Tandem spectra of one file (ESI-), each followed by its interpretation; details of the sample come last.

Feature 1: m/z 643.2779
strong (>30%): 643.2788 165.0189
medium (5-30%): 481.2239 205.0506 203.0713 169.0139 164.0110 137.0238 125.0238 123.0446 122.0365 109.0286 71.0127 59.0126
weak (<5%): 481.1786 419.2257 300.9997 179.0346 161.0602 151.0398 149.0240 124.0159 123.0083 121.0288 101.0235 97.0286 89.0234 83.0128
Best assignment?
Ion C34H43O12-, likely [M-H]- of C34H44O12; structure open. Collision energy 27.5.
Annotated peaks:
- 121.0288 = C7H5O2-
- 122.0365 = C7H6O2-•
- 123.0446 = C7H7O2-
- 125.0238 = C6H5O3-
- 137.0238 = C7H5O3-
- 149.0240 = C8H5O3-
- 151.0398 = C8H7O3-
- 161.0602 = C10H9O2-
- 165.0189 = C8H5O4-
- 169.0139 = C7H5O5-
- 179.0346 = C9H7O4-
- 203.0713 = C12H11O3-
- 205.0506 = C11H9O4-
- 481.2239 = C28H33O7-
- 643.2788 = precursor

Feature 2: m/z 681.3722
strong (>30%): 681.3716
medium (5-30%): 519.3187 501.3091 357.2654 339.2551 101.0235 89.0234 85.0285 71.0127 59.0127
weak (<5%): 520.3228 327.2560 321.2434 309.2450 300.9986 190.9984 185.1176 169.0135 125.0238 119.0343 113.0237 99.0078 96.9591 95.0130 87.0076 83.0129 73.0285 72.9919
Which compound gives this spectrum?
Tentative formulas, best first: C33H53N4O11- (100% of fragment height). Losses from the precursor: C6H10O5 to 519.3187, C6H12O6 to 501.3091. Collision energy 27.5.

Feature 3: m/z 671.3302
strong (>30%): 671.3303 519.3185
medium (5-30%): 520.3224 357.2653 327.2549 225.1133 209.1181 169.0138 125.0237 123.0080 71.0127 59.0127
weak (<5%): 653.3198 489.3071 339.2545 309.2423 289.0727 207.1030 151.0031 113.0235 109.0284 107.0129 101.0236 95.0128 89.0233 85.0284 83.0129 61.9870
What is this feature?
Tentative formulas, best first: C34H47N4O10- (93% of fragment height). Collision energy 27.5.

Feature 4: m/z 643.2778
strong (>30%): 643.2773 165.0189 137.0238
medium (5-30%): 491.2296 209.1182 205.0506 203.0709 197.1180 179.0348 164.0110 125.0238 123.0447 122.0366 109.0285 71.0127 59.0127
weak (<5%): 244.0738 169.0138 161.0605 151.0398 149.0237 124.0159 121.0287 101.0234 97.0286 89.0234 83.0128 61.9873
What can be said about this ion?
Ion C34H43O12-, likely [M-H]- of C34H44O12; structure open. Collision energy 27.5.
Annotated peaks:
- 121.0287 = C7H5O2-
- 122.0366 = C7H6O2-•
- 123.0447 = C7H7O2-
- 125.0238 = C6H5O3-
- 137.0238 = C7H5O3-
- 149.0237 = C8H5O3-
- 151.0398 = C8H7O3-
- 161.0605 = C10H9O2-
- 165.0189 = C8H5O4-
- 169.0138 = C7H5O5-
- 179.0348 = C9H7O4-
- 197.1180 = C11H17O3-
- 203.0709 = C12H11O3-
- 205.0506 = C11H9O4-
- 209.1182 = C12H17O3-
- 491.2296 = C26H35O9-
- 643.2773 = precursor

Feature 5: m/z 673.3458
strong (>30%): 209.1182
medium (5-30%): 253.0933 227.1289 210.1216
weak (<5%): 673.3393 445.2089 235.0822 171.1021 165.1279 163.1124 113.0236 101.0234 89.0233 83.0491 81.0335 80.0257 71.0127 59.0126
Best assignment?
Probably MGDG 24:4;O4, C33H54O14, as [M-H]-. Collision energy 27.5.
Annotated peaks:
- 163.1124 = C11H15O-
- 209.1182 = C12H17O3-
- 227.1289 = C12H19O4-
- 253.0933 = C9H17O8-
- 673.3393 = precursor

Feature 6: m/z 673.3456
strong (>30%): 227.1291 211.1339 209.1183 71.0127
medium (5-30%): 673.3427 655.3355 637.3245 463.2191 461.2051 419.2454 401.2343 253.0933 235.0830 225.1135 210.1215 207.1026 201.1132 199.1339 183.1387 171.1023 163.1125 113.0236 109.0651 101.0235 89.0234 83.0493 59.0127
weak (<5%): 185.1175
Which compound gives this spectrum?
A weak lead: MGDG 24:4;O4, C33H54O14, [M-H]-. Collision energy 27.5.
Annotated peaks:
- 101.0235 = C4H5O3-
- 109.0651 = C7H9O-
- 113.0236 = C5H5O3-
- 163.1125 = C11H15O-
- 171.1023 = C9H15O3-
- 183.1387 = C11H19O2-
- 199.1339 = C11H19O3-
- 201.1132 = C10H17O4-
- 207.1026 = C12H15O3-
- 209.1183 = C12H17O3-
- 211.1339 = C12H19O3-
- 225.1135 = C12H17O4-
- 227.1291 = C12H19O4-
- 235.0830 = C9H15O7-
- 253.0933 = C9H17O8-
- 401.2343 = C24H33O5-
- 419.2454 = C24H35O6-
- 463.2191 = C21H35O11-
- 637.3245 = C33H49O12- loss of 2 H2O
- 655.3355 = C33H51O13- loss of H2O
- 673.3427 = precursor

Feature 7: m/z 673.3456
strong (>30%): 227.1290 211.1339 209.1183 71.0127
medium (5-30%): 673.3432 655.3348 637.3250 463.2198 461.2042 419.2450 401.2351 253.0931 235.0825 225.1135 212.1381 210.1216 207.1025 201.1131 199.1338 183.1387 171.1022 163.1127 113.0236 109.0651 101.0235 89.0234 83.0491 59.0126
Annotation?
A weak lead: MGDG 24:4;O4, C33H54O14, [M-H]-. Collision energy 27.5.
Annotated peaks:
- 109.0651 = C7H9O-
- 113.0236 = C5H5O3-
- 163.1127 = C11H15O-
- 171.1022 = C9H15O3-
- 183.1387 = C11H19O2-
- 199.1338 = C11H19O3-
- 201.1131 = C10H17O4-
- 207.1025 = C12H15O3-
- 209.1183 = C12H17O3-
- 211.1339 = C12H19O3-
- 225.1135 = C12H17O4-
- 227.1290 = C12H19O4-
- 235.0825 = C9H15O7-
- 253.0931 = C9H17O8-
- 401.2351 = C24H33O5-
- 419.2450 = C24H35O6-
- 461.2042 = C21H33O11-
- 463.2198 = C21H35O11-
- 637.3250 = C33H49O12- loss of 2 H2O
- 655.3348 = C33H51O13- loss of H2O
- 673.3432 = precursor

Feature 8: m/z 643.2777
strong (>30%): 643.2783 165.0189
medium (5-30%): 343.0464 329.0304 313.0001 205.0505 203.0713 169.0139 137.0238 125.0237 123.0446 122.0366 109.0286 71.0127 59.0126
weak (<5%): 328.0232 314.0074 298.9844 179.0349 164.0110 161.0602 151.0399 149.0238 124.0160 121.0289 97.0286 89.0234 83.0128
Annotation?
Ion C34H43O12-, likely [M-H]- of C34H44O12; structure open. Collision energy 27.5.
Annotated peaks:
- 109.0286 = C6H5O2-
- 121.0289 = C7H5O2-
- 122.0366 = C7H6O2-•
- 123.0446 = C7H7O2-
- 124.0160 = C6H4O3-•
- 125.0237 = C6H5O3-
- 137.0238 = C7H5O3-
- 149.0238 = C8H5O3-
- 151.0399 = C8H7O3-
- 161.0602 = C10H9O2-
- 165.0189 = C8H5O4-
- 169.0139 = C7H5O5-
- 179.0349 = C9H7O4-
- 203.0713 = C12H11O3-
- 205.0505 = C11H9O4-
- 329.0304 = C16H9O8-
- 343.0464 = C17H11O8-
- 643.2783 = precursor

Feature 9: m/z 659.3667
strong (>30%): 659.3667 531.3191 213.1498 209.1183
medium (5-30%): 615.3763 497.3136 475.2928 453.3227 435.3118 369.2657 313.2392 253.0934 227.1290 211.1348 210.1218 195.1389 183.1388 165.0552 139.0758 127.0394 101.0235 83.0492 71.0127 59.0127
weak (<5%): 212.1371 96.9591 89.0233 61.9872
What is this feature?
Tentative formulas, best first: C34H51N4O9- (97% of fragment height). Losses from the precursor: CO2 to 615.3763. Collision energy 27.5.

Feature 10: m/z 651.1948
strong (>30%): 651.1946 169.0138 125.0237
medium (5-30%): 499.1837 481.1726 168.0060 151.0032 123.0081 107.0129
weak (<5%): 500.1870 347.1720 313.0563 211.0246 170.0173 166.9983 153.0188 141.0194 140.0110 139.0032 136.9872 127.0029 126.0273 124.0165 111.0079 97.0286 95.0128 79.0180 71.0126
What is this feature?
Ion C30H35O16-, likely [M-H]- of C30H36O16; structure open. Collision energy 27.5.
Annotated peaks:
- 111.0079 = C5H3O3-
- 125.0237 = C6H5O3-
- 168.0060 = C7H4O5-•
- 169.0138 = C7H5O5-
- 347.1720 = C16H27O8-
- 481.1726 = C23H29O11-
- 499.1837 = C23H31O12-
- 651.1946 = precursor

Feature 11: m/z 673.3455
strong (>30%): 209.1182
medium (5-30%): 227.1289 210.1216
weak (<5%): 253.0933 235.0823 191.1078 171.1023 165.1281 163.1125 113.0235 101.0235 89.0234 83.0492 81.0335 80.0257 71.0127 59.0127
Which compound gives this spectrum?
Probably MGDG 24:4;O4, C33H54O14, as [M-H]-. Collision energy 27.5.
Annotated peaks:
- 209.1182 = C12H17O3-
- 227.1289 = C12H19O4-
- 253.0933 = C9H17O8-

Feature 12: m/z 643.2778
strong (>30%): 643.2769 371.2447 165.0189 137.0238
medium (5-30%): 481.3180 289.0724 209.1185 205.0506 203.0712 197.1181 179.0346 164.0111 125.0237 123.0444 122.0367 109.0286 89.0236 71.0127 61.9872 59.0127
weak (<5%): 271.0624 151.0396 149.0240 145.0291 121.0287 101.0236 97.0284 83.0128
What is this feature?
Best ion formula, uncertain: C34H43O12-. Collision energy 27.5.
Annotated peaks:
- 89.0236 = C3H5O3-
- 101.0236 = C4H5O3-
- 121.0287 = C7H5O2-
- 122.0367 = C7H6O2-•
- 123.0444 = C7H7O2-
- 125.0237 = C6H5O3-
- 137.0238 = C7H5O3-
- 145.0291 = C9H5O2-
- 149.0240 = C8H5O3-
- 151.0396 = C8H7O3-
- 165.0189 = C8H5O4-
- 179.0346 = C9H7O4-
- 197.1181 = C11H17O3-
- 203.0712 = C12H11O3-
- 205.0506 = C11H9O4-
- 209.1185 = C12H17O3-
- 271.0624 = C15H11O5-
- 289.0724 = C15H13O6-
- 371.2447 = C20H35O6-
- 643.2769 = precursor

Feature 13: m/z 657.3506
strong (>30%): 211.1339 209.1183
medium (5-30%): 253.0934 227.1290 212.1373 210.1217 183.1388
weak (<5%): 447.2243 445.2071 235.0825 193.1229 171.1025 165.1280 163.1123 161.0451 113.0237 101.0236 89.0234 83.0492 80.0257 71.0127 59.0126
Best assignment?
Ion C33H53O13-, likely [M-H]- of C33H54O13; structure open. Collision energy 27.5.
Annotated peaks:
- 183.1388 = C11H19O2-
- 209.1183 = C12H17O3-
- 211.1339 = C12H19O3-
- 227.1290 = C12H19O4-
- 253.0934 = C9H17O8-

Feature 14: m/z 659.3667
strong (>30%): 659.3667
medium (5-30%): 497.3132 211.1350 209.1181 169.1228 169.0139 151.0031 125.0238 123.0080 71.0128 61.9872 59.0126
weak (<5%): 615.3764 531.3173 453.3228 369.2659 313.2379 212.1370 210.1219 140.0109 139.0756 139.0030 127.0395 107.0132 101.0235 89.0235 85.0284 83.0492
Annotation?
Losses from the precursor: CO2 to 615.3764, C6H10O5 to 497.3132. Collision energy 27.5.

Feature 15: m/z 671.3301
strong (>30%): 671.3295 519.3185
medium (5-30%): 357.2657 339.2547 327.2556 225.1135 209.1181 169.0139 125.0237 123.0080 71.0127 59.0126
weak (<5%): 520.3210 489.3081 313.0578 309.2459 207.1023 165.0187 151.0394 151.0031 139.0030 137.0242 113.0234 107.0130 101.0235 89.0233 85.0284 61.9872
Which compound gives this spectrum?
Tentative formulas, best first: C34H47N4O10- (97% of fragment height). Collision energy 27.5.

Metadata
Study organism: Vernicia fordii
Acquired on: Q Exactive
Study: Reference metabolome of Vernicia fordii, several tissues, redundant spectra removed
